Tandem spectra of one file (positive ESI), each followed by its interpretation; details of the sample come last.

{"title": 1, "precursor_mz": 240.1609, "mz_array": [121.0648,130.0656,133.0518,148.0767,149.0790,166.0878,167.0918,222.1499,223.1583,240.1588], "intensity_array": [0.143,0.084,0.072,1.000,0.081,0.400,0.060,0.513,0.038,0.174], "label": ["C8H9O+","C9H8N+","","","","C9H12NO2+","","C13H20NO2+","","C13H22NO3+ precursor"]}
Interpretation: [M+H]+ of C13H21NO3: Salbutamol, CC(C)(C)NCC(O)c1ccc(O)c(CO)c1. Likely class: Benzene and substituted derivatives. Elutes at 2.5 min.
Candidates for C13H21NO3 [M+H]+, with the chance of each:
Salbutamol, CC(C)(C)NCC(O)c1ccc(O)c(CO)c1 (91%)
other (9%)

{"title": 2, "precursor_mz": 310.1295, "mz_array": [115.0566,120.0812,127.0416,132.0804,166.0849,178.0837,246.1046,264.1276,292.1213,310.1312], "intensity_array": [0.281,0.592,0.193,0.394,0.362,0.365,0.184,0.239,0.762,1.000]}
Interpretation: Ion formula probably C15H20NO6+. This scan alone may not settle the call. Elutes at 1.5 min.

{"title": 3, "precursor_mz": 402.2139, "mz_array": [121.0668,148.0764,149.0809,166.0868,175.0079,188.0707,222.1501,223.1525,233.0915,402.2131], "intensity_array": [0.101,1.000,0.118,0.161,0.060,0.071,0.727,0.110,0.055,0.337], "label": ["","C9H10NO+","","C9H12NO2+","","C11H10NO2+","C13H20NO2+","","","C19H32NO8+ precursor"]}
Interpretation: Ion formula probably C19H32NO8+. Elutes at 2.5 min.

{"title": 4, "precursor_mz": 284.1508, "mz_array": [93.0723,105.0702,121.0660,128.0736,146.0832,205.0026,206.1268,248.1309,266.1410,267.1380], "intensity_array": [0.050,0.101,0.467,0.038,0.066,0.043,0.042,0.040,1.000,0.087], "label": ["","C8H9+","C8H9O+","","","","","","C14H20NO4+",""]}
Interpretation: Ion C14H22NO5+, likely [M+H]+ of C14H21NO5; structure open. Elutes at 1.5 min.

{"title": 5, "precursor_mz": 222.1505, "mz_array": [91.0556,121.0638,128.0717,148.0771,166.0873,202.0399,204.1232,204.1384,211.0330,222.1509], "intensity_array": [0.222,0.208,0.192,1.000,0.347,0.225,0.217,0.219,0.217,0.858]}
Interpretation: Ion formula C13H20NO2+; adduct and structure open. Elutes at 2.5 min.

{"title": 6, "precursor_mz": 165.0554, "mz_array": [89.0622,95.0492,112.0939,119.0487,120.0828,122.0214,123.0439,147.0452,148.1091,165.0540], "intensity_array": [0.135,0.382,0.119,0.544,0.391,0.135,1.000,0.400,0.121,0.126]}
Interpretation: Precursor loses H2O to 147.0452, C2H2O to 123.0439. Formula: undetermined. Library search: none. Elutes at 2.6 min.

{"title": 7, "precursor_mz": 651.2228, "mz_array": [172.9520,288.9417,304.9969,337.1058,338.1111,339.1091,388.0744,428.9991,448.9930,526.5068], "intensity_array": [0.045,0.047,0.048,1.000,0.182,0.139,0.047,0.056,0.055,0.074], "label": ["","","","C18H18NaO5+","","","","","",""]}
Interpretation: Ion formula probably C36H36NaO10+. Elutes at 1.5 min.

{"title": 8, "precursor_mz": 254.1399, "mz_array": [105.0704,106.0735,122.0656,134.0966,138.0651,182.9917,236.1296,237.1327,238.1405,254.1408], "intensity_array": [0.571,0.050,0.052,0.049,0.049,0.039,1.000,0.065,0.052,0.149], "label": ["C8H9+","","","C9H12N+","","","C13H18NO3+","","","C13H20NO4+ precursor"]}
Interpretation: Ion C13H20NO4+, likely [M+H]+ of C13H19NO4; structure open. This scan alone may not settle the call. Elutes at 2.5 min.

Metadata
Organism or sample type: Homo sapiens
Mass spectrometer: maXis
Run details: extract: ethanol extraction; clinical group: rotavirus vaccine non-responder; material: stool; recent antibiotic use: Never
Dataset: CMI - UVA Fecal Metabolomics 10.11.2018
